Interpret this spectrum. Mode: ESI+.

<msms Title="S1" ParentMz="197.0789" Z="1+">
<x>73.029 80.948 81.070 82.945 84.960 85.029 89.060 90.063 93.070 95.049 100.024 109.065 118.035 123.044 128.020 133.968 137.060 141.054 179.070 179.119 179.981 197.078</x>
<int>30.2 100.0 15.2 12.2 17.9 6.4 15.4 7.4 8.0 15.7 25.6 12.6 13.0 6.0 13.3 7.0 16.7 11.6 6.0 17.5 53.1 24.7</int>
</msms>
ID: Ion formula probably C8H14NaO4+. This ion alone may not settle the call. Some main peaks are unassigned, so the spectrum may be mixed. RT 1.2 min.

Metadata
Source given for the study: environmental samples
Acquired on: Q Exactive
Preparation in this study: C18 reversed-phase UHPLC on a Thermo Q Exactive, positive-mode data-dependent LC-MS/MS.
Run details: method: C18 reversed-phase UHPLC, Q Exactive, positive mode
Data set: EMP 500 Metabolomics
Keywords: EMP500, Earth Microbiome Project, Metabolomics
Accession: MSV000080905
